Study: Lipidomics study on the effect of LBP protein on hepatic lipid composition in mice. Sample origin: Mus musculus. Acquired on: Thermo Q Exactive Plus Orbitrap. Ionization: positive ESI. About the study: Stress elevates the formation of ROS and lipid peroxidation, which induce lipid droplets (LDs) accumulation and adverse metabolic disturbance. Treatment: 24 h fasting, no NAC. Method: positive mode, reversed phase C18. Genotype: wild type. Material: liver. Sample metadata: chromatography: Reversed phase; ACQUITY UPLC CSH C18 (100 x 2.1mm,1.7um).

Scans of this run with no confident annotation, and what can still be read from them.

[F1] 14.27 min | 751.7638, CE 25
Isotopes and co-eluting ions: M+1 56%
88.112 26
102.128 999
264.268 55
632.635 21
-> Formula candidates: C48H99N2O3+ (80% of fragment height). If right, neutral C48H98N2O3, [M+H]+. Assuming C48H99N2O3+: fragments: 264.268 C18H34N+, 102.128 C6H16N+. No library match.

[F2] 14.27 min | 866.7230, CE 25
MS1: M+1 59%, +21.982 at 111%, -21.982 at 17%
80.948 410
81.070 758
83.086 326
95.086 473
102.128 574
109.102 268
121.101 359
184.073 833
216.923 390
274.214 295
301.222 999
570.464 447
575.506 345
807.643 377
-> Small ions: 121.101 C9H13+, 109.102 C8H13+, 102.128 C6H16N+, 95.086 C7H11+, 83.086 C6H11+, 81.070 C6H9+. No confident formula. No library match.

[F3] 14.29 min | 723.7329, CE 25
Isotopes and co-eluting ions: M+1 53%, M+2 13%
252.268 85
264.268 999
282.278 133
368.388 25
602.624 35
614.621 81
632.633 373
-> Ion formula probably C46H95N2O3+.
Assigned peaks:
  m/z 264.268 C18H34N+
  m/z 282.278 C18H36NO+

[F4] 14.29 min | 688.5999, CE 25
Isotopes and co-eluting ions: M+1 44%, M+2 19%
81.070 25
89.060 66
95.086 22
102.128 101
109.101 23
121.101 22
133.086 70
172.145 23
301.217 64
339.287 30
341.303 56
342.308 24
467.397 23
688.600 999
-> A weak lead: Cer 42:1;O2, C42H83NO3, [M+K]+. Another ion of the same compound would help confirm this.
Assigned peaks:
  m/z 81.070 C6H9+
  m/z 95.086 C7H11+
  m/z 102.128 C6H16N+
  m/z 109.101 C8H13+
  m/z 121.101 C9H13+
  m/z 688.600 precursor

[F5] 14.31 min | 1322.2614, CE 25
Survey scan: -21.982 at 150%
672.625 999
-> The ion is C84H166N2NaO6+. Another ion of the same compound would help confirm this. Some main peaks are unassigned, so the spectrum may be mixed.

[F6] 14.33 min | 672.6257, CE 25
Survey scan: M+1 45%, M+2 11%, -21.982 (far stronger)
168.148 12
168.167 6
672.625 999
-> The ion is C42H83NNaO3+. Another ion of the same compound would help confirm this.

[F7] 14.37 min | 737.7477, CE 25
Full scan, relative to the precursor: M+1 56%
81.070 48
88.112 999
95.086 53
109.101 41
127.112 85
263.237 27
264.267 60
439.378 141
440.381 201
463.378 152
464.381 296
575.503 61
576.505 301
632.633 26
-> Small ions: 95.086 C7H11+, 88.112 C5H14N+. No confident formula. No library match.

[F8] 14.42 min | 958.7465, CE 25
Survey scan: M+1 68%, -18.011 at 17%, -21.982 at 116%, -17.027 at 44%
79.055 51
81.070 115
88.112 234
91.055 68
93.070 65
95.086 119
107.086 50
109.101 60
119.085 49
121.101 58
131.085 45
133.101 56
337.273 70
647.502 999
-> Small ions: 133.101 C10H13+, 121.101 C9H13+, 109.101 C8H13+, 107.086 C8H11+, 95.086 C7H11+, 93.070 C7H9+, 91.055 C7H7+, 88.112 C5H14N+, 81.070 C6H9+, 79.055 C6H7+. No confident formula. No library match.

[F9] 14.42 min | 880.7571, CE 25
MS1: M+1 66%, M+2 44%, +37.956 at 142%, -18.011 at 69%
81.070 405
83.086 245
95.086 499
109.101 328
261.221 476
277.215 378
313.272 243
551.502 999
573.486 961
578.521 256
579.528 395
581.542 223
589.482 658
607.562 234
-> Ion formula probably C53H102NO8+.
Assigned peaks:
  m/z 81.070 C6H9+
  m/z 83.086 C6H11+
  m/z 95.086 C7H11+
  m/z 109.101 C8H13+
  m/z 261.221 C18H29O+
  m/z 551.502 C35H67O4+

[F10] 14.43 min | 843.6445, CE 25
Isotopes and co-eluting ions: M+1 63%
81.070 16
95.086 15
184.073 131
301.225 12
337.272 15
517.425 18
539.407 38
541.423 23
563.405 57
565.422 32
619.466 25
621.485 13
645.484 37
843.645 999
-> Small ions: 95.086 C7H11+, 81.070 C6H9+. No confident formula. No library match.

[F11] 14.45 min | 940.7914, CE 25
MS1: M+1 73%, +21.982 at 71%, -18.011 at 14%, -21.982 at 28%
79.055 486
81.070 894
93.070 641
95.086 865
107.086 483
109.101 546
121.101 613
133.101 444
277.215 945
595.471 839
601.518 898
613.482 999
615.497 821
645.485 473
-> Ion formula probably C59H106NO7+. This scan alone may not settle the call.
Assigned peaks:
  m/z 79.055 C6H7+
  m/z 81.070 C6H9+
  m/z 93.070 C7H9+
  m/z 95.086 C7H11+
  m/z 107.086 C8H11+
  m/z 109.101 C8H13+
  m/z 121.101 C9H13+
  m/z 133.101 C10H13+
  m/z 277.215 C18H29O2+
  m/z 595.471 C39H63O4+
  m/z 601.518 C39H69O4+
  m/z 613.482 C39H65O5+
  m/z 615.497 C39H67O5+

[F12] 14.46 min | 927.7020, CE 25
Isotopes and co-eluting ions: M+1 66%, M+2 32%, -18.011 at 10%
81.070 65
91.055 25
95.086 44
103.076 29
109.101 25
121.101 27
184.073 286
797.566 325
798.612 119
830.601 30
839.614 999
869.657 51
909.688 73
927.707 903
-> Ion formula probably C55H100KO8+.
Assigned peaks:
  m/z 81.070 C6H9+
  m/z 95.086 C7H11+
  m/z 184.073 C9H12O4+•
  m/z 798.612 C48H87KO6+•
  m/z 839.614 C50H88KO7+ (loss of C5H12O)
  m/z 927.707 precursor

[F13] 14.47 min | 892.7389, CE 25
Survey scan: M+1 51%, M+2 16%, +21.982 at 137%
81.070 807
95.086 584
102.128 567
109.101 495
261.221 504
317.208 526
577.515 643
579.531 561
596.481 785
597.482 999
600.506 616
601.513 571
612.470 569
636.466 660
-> Ion formula probably C57H98NO6+.

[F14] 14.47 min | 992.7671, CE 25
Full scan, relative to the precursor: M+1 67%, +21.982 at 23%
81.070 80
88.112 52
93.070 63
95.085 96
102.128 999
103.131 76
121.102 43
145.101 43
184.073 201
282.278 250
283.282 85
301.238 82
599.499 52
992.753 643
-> Small ions: 102.128 C6H16N+, 95.085 C7H11+, 93.070 C7H9+, 88.112 C5H14N+, 81.070 C6H9+. No confident formula. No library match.

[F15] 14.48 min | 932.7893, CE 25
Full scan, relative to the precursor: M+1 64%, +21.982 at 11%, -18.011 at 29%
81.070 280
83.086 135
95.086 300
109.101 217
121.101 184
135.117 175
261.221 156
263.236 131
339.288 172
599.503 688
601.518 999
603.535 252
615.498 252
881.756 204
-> Likely formula C57H102O8 ([M+NH4]+, ion C57H106NO8+). Class: Glycerolipids.
Assigned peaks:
  m/z 81.070 C6H9+
  m/z 83.086 C6H11+
  m/z 95.086 C7H11+
  m/z 109.101 C8H13+
  m/z 121.101 C9H13+
  m/z 135.117 C10H15+
  m/z 261.221 C18H29O+
  m/z 263.236 C18H31O+
  m/z 339.288 C21H39O3+
  m/z 599.503 C39H67O4+
  m/z 601.518 C39H69O4+
  m/z 603.535 C39H71O4+
  m/z 615.498 C39H67O5+

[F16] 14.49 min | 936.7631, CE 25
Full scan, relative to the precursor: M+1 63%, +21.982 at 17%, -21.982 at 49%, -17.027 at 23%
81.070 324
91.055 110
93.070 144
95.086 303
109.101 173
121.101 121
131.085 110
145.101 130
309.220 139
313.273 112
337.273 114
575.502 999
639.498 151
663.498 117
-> Ion formula probably C59H102NO7+.
Assigned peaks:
  m/z 81.070 C6H9+
  m/z 91.055 C7H7+
  m/z 93.070 C7H9+
  m/z 95.086 C7H11+
  m/z 109.101 C8H13+
  m/z 121.101 C9H13+
  m/z 131.085 C10H11+
  m/z 145.101 C11H13+
  m/z 309.220 C22H29O+
  m/z 313.273 C19H37O3+
  m/z 575.502 C37H67O4+
  m/z 639.498 C41H67O5+
  m/z 663.498 C43H67O5+

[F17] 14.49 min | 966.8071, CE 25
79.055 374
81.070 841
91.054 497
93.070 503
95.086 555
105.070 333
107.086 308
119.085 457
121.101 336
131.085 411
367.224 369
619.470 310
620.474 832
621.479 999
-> Small ions: 131.085 C10H11+, 121.101 C9H13+, 119.085 C9H11+, 107.086 C8H11+, 105.070 C8H9+, 95.086 C7H11+, 93.070 C7H9+, 91.054 C7H7+, 81.070 C6H9+, 79.055 C6H7+. No confident formula. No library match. The spectrum may be mixed.

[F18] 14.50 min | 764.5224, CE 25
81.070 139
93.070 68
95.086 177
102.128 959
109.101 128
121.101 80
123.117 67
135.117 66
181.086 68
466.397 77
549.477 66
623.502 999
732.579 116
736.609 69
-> The ion is C43H75NO8P+. Class: Glycerophospholipids. The spectrum may be mixed.
Assigned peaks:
  m/z 81.070 C6H9+
  m/z 93.070 C7H9+
  m/z 95.086 C7H11+
  m/z 102.128 C6H16N+
  m/z 109.101 C8H13+
  m/z 121.101 C9H13+
  m/z 123.117 C9H15+
  m/z 135.117 C10H15+
  m/z 181.086 C10H13O3+

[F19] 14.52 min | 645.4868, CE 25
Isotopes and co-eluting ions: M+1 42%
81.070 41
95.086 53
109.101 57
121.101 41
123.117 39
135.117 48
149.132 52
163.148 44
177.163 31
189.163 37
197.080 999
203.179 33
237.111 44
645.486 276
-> Formula candidates: C43H65O4+ (92% of fragment height). If right, neutral C43H64O4, [M+H]+. Assuming C43H65O4+: assigned ions: 197.080 C10H13O4+, 163.148 C12H19+, 149.132 C11H17+, 135.117 C10H15+, 121.101 C9H13+, 109.101 C8H13+, 95.086 C7H11+, 81.070 C6H9+. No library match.

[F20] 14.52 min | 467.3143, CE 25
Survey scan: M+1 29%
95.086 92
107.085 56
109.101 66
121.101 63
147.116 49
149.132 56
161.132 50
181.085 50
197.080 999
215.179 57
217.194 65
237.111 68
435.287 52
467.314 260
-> Ion formula probably C30H43O4+.
Assigned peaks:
  m/z 95.086 C7H11+
  m/z 107.085 C8H11+
  m/z 109.101 C8H13+
  m/z 121.101 C9H13+
  m/z 147.116 C11H15+
  m/z 149.132 C11H17+
  m/z 161.132 C12H17+
  m/z 181.085 C10H13O3+
  m/z 197.080 C10H13O4+
  m/z 215.179 C16H23+
  m/z 237.111 C13H17O4+
  m/z 467.314 precursor

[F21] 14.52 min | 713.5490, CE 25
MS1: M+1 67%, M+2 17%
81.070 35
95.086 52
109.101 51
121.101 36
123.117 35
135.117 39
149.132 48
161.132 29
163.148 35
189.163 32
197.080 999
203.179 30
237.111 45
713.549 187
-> Ion formula probably C48H73O4+.
Assigned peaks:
  m/z 95.086 C7H11+
  m/z 109.101 C8H13+
  m/z 149.132 C11H17+
  m/z 197.080 C10H13O4+
  m/z 237.111 C13H17O4+
  m/z 713.549 precursor

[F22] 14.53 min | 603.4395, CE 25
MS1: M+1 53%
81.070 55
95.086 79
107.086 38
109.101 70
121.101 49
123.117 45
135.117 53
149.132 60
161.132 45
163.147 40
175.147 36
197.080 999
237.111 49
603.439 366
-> Ion formula probably C40H59O4+.
Assigned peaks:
  m/z 81.070 C6H9+
  m/z 95.086 C7H11+
  m/z 109.101 C8H13+
  m/z 121.101 C9H13+
  m/z 123.117 C9H15+
  m/z 135.117 C10H15+
  m/z 149.132 C11H17+
  m/z 161.132 C12H17+
  m/z 163.147 C12H19+
  m/z 197.080 C10H13O4+
  m/z 603.439 precursor

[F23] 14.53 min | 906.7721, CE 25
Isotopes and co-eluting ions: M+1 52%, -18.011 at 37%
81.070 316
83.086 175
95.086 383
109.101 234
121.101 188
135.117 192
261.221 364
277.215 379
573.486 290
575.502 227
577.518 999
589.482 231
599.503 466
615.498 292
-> Ion formula probably C55H104NO8+.
Assigned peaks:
  m/z 81.070 C6H9+
  m/z 83.086 C6H11+
  m/z 95.086 C7H11+
  m/z 109.101 C8H13+
  m/z 121.101 C9H13+
  m/z 135.117 C10H15+
  m/z 261.221 C18H29O+
  m/z 277.215 C18H29O2+
  m/z 573.486 C37H65O4+
  m/z 575.502 C37H67O4+
  m/z 577.518 C37H69O4+
  m/z 589.482 C37H65O5+

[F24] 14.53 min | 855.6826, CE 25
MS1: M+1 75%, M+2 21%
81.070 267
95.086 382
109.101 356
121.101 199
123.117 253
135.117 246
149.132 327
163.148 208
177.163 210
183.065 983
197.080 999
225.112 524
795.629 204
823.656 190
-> Small ions: 163.148 C12H19+, 149.132 C11H17+, 135.117 C10H15+, 123.117 C9H15+, 121.101 C9H13+, 109.101 C8H13+, 95.086 C7H11+, 81.070 C6H9+. No confident formula. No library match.

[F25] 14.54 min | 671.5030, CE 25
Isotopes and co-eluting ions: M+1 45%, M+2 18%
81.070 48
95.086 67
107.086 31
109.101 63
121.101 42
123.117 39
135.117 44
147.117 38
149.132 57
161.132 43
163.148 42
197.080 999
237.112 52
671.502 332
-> Formula candidates: C45H67O4+ (100% of fragment height). If right, neutral C45H66O4, [M+H]+. Assuming C45H67O4+: fragment formulas: 237.112 C13H17O4+, 197.080 C10H13O4+, 163.148 C12H19+, 161.132 C12H17+, 149.132 C11H17+, 135.117 C10H15+, 121.101 C9H13+, 109.101 C8H13+, 95.086 C7H11+, 81.070 C6H9+. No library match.

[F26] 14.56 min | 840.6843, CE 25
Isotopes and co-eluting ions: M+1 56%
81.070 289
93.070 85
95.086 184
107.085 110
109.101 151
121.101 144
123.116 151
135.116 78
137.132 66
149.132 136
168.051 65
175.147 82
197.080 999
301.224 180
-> Small ions: 149.132 C11H17+, 137.132 C10H17+, 135.116 C10H15+, 123.116 C9H15+, 121.101 C9H13+, 109.101 C8H13+, 107.085 C8H11+, 95.086 C7H11+, 93.070 C7H9+, 81.070 C6H9+. No confident formula. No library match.

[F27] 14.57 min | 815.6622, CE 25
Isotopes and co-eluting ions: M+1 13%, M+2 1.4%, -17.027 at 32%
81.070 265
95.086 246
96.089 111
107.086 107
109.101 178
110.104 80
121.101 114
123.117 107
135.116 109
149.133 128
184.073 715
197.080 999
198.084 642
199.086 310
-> Small ions: 149.133 C11H17+, 135.116 C10H15+, 123.117 C9H15+, 121.101 C9H13+, 109.101 C8H13+, 107.086 C8H11+, 95.086 C7H11+, 81.070 C6H9+. No confident formula. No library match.

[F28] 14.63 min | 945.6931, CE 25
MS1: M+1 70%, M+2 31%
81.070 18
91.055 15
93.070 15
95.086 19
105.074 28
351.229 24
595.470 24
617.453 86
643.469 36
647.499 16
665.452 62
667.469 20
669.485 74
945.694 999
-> Ion formula probably C61H94NaO6+.
Assigned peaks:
  m/z 81.070 C6H9+
  m/z 91.055 C7H7+
  m/z 93.070 C7H9+
  m/z 95.086 C7H11+
  m/z 351.229 C22H32NaO2+
  m/z 595.470 C37H64NaO4+
  m/z 617.453 C39H62NaO4+
  m/z 643.469 C41H64NaO4+
  m/z 647.499 C41H68NaO4+
  m/z 665.452 C43H62NaO4+
  m/z 667.469 C43H64NaO4+
  m/z 669.485 C43H66NaO4+
  m/z 945.694 precursor

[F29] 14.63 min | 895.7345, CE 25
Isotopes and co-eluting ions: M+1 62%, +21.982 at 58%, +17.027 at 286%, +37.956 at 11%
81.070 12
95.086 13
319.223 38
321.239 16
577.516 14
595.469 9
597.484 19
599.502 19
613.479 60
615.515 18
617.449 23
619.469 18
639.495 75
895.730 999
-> Small ions: 95.086 C7H11+, 81.070 C6H9+. No confident formula. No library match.
